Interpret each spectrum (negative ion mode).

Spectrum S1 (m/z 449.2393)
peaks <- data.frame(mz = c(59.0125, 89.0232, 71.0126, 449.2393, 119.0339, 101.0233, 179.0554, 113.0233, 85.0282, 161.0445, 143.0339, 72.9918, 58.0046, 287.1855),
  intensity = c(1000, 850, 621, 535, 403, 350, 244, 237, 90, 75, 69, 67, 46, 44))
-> Ion formula probably C21H37O10-. This spectrum alone may not be enough to confirm it. CE 27.5.

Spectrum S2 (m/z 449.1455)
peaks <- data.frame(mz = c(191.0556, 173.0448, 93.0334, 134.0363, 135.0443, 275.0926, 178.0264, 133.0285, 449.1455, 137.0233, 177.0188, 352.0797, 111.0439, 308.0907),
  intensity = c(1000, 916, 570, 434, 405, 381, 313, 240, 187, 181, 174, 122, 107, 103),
  ann = c("C7H11O6-", "C7H9O5-", NA, NA, NA, "C15H15O5-", "C9H6O4-•", NA, "precursor", NA, "C9H5O4-", "C16H16O9-•", NA, "C15H16O7-•"))
-> Ion formula probably C22H25O10-. This spectrum alone may not be enough to confirm it. CE 27.5.

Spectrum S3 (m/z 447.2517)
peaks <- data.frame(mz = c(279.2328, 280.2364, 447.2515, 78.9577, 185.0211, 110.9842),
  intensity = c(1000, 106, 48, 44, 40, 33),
  ann = c("C18H31O2-", NA, "precursor", NA, NA, NA))
-> Tentatively CCCCCC=CCC=CCCCCCCCC(=O)OCC(O)COP(=O)(O)OC or a related isomer (C22H41O7P, [M-H]-). Likely class: Glycerophospholipids. CE 27.5.
Candidates for C22H41O7P [M-H]-, with the chance of each: CCCCCC=CCC=CCCCCCCCC(=O)OCC(O)COP(=O)(O)OC, p=0.55 | CCCCCC=CCC=CCCCCCCCC(=O)OC(CO)COP(=O)(O)OC (in silico), p=0.06 | none of these, p=0.39

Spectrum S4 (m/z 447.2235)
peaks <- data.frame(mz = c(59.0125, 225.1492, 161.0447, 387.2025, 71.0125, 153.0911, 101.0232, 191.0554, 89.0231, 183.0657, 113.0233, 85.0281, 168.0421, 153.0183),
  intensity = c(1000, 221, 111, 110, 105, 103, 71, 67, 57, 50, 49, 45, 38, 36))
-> Ion formula probably C21H35O10-. This spectrum alone may not be enough to confirm it. CE 27.5.

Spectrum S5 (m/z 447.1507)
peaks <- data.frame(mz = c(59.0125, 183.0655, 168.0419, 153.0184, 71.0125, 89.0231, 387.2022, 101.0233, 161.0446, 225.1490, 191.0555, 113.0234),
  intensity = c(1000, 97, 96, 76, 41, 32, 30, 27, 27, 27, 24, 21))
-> Ion formula probably C19H27O12-. This spectrum alone may not be enough to confirm it. CE 27.5.

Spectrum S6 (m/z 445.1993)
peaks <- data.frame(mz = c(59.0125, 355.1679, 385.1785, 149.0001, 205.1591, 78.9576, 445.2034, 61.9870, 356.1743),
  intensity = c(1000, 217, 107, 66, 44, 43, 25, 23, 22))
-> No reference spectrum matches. No formula scored well. Neutral losses: C2H4O2 to 385.1785. CE 27.5.

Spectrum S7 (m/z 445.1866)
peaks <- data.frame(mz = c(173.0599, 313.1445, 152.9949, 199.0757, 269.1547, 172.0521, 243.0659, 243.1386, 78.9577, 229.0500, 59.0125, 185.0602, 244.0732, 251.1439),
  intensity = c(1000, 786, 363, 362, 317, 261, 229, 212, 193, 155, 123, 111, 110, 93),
  ann = c(NA, "C19H21O4-", NA, "C13H11O2-", "C18H21O2-", NA, "C14H11O4-", "C16H19O2-", NA, "C13H9O4-", NA, "C12H9O2-", NA, "C18H19O-"))
-> Ion C24H29O8-, likely [M-H]- of C24H30O8; structure open. CE 27.5.

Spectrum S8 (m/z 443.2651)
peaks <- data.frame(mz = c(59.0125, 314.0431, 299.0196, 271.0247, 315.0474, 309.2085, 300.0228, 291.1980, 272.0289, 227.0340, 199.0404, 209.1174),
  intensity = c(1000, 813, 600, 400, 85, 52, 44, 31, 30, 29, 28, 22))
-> Ion formula probably C23H39O8-. Much of the strong signal is not assigned to this ion. CE 27.5.

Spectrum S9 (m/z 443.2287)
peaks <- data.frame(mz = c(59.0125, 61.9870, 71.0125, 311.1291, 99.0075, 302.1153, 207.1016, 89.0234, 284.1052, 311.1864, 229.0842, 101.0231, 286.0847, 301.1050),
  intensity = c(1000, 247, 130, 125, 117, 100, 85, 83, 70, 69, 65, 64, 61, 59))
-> Ion formula probably C22H35O9-. CE 27.5.

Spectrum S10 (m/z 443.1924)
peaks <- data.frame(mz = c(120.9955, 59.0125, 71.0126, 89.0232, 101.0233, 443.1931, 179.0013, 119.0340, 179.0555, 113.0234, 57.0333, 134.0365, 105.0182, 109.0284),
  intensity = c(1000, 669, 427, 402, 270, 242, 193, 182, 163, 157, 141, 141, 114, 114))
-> Ion C21H31O10-, likely [M-H]- of C21H32O10; structure open. CE 27.5.

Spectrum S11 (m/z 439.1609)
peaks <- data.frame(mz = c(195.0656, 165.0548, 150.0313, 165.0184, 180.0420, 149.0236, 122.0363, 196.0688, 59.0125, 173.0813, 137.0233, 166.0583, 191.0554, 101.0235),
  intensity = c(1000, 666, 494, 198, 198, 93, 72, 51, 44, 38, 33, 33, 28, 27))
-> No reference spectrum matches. No formula scored well. Fragments with one fitting formula: 150.0313 C6H4N3O2-, 122.0363 C5H4N3O-. CE 27.5.

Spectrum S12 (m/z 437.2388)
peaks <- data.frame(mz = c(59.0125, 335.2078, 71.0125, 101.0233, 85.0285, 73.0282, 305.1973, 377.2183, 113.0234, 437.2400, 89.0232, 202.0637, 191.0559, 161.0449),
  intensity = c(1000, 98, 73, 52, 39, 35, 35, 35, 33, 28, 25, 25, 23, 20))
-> Ion formula probably C20H37O10-. CE 27.5.

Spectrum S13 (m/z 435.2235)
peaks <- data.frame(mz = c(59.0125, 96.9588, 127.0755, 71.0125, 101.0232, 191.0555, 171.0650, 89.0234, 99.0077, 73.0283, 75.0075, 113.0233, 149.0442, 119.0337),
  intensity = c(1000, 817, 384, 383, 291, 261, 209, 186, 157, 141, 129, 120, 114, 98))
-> Ion formula probably C20H35O10-. CE 27.5.

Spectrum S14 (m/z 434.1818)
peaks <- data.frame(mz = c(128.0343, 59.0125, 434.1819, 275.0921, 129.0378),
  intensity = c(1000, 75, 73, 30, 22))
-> Ion formula probably C22H28NO8-. CE 27.5.

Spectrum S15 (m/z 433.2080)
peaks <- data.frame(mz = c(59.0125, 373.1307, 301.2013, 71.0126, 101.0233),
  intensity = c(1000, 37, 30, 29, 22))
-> Ion formula C20H33O10-; adduct and structure open. CE 27.5.

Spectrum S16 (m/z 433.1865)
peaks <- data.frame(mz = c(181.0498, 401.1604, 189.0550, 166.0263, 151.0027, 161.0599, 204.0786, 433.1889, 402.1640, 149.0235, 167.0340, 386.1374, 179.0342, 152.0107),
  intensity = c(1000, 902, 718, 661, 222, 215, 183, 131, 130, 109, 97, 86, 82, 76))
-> Ion C23H29O8-, likely [M-H]- of C23H30O8; structure open. CE 27.5.

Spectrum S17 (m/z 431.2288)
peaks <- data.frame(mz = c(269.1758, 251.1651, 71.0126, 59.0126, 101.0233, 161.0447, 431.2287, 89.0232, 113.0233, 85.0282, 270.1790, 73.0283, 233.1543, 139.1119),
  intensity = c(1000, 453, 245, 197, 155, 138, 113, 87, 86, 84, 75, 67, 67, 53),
  ann = c("C15H25O4-", "C15H23O3-", NA, NA, NA, NA, "precursor", NA, NA, NA, NA, NA, "C15H21O2-", NA))
-> Ion formula probably C21H35O9-. This spectrum alone may not be enough to confirm it. CE 27.5.

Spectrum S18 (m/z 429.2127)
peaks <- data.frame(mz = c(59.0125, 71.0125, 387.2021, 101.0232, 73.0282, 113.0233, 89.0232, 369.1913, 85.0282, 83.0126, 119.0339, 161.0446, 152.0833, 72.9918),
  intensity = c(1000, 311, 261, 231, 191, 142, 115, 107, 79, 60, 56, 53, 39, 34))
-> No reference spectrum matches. No formula scored well. Neutral losses: C2H2O to 387.2021, C2H4O2 to 369.1913. CE 27.5.

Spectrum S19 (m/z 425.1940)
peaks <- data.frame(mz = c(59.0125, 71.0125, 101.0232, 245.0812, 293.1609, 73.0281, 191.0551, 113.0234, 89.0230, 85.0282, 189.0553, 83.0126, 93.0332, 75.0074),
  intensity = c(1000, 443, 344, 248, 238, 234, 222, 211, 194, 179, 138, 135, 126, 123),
  ann = c(NA, NA, NA, "C12H11N3O3-•", NA, NA, NA, "C3H3N3O2-•", NA, NA, "C11H9O3-", NA, "C4H3N3-•", NA))
-> Ion formula probably C21H25N6O4-. CE 27.5.

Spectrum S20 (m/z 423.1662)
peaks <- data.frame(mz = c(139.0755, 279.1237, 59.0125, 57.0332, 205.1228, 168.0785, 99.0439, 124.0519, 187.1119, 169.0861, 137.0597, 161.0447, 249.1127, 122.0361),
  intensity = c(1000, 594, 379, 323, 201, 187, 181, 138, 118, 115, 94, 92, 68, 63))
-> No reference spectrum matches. No formula scored well. Fragments with one fitting formula: 168.0785 C7H10N3O2-, 124.0519 C5H6N3O-, 122.0361 C5H4N3O-. CE 27.5.

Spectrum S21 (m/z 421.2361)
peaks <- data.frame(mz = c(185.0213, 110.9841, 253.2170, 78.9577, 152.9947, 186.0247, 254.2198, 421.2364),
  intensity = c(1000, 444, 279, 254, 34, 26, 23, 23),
  ann = c("C4H10O6P-", NA, "C16H29O2-", NA, NA, NA, NA, "precursor"))
-> Ion formula probably C20H38O7P-. This spectrum alone may not be enough to confirm it. CE 27.5.
Candidates for C20H39O7P [M-H]-, with the chance of each: CCCCCCC=CCCCCCCCC(=O)OCC(O)COP(=O)(O)OC (in silico), p=0.11 | none of these, p=0.89

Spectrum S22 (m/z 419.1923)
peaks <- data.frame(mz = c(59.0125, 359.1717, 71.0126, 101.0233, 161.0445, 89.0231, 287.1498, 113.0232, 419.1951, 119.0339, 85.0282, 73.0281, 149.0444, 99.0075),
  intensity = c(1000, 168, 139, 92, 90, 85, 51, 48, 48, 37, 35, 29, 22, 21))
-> Ion formula probably C19H31O10-. This spectrum alone may not be enough to confirm it. CE 27.5.

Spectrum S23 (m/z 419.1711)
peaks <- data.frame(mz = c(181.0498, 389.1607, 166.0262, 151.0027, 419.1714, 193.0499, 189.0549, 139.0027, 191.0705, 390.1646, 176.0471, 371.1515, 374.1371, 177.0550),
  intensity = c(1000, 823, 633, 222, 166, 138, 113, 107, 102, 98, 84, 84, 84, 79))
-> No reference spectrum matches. No formula scored well. Neutral losses: CH2O to 389.1607. Fragments with one fitting formula: 166.0262 C6H4N3O3-. CE 27.5.

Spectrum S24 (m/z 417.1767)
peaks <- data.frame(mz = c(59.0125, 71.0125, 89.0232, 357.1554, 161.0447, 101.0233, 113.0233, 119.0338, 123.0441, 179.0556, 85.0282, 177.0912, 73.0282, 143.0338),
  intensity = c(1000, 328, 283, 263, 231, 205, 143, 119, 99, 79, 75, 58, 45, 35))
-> Ion formula probably C19H29O10-. This spectrum alone may not be enough to confirm it. CE 27.5.

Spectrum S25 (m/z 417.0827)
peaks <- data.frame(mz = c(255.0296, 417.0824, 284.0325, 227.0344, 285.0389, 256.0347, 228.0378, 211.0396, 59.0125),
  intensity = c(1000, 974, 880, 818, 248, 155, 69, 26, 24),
  ann = c(NA, "precursor", "C15H8O6-•", "C13H7O4-", NA, NA, NA, NA, NA))
-> [M-H]- of C20H18O10; probably Juglanin, O=c1c(OC2OC(CO)C(O)C2O)c(-c2ccc(O)cc2)oc2cc(O)cc(O)c12 or a near isomer. Likely class: Flavonoids. CE 27.5.
Candidates for C20H18O10 [M-H]-, with the chance of each: Juglanin, O=c1c(OC2OC(CO)C(O)C2O)c(-c2ccc(O)cc2)oc2cc(O)cc(O)c12, p=0.20 | Kaempferol-3-O-arabinoside, O=c1c(OC2OCC(O)C(O)C2O)c(-c2ccc(O)cc2)oc2cc(O)cc(O)c12, p=0.14 | none of these, p=0.66

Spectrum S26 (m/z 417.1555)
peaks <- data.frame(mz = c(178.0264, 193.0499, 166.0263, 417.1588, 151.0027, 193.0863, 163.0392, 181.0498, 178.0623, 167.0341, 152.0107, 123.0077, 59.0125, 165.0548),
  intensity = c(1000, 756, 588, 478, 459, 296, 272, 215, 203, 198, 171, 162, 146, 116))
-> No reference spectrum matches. No formula scored well. Fragments with one fitting formula: 166.0263 C6H4N3O3-. CE 27.5.

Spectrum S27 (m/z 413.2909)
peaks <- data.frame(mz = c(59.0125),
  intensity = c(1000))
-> Ion C23H41O6-, likely [M-H]- of C23H42O6; structure open. CE 27.5.

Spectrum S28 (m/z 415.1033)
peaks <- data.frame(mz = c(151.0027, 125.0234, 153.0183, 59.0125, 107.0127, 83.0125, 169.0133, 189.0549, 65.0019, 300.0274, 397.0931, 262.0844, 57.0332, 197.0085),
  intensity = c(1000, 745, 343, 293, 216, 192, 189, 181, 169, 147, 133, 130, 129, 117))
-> Ion C21H19O9-, likely [M-H]- of C21H20O9; structure open. CE 27.5.

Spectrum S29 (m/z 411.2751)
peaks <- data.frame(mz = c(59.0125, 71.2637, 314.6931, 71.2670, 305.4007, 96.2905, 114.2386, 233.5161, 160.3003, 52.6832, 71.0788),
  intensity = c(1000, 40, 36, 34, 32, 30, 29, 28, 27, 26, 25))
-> Ion C23H39O6-, likely [M-H]- of C23H40O6; structure open. CE 27.5.

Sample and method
Study organism: Liriodendron chinense
Mass spectrometer: Q Exactive
Data set: Reference metabolome of Liriodendron chinense, several tissues, redundant spectra removed
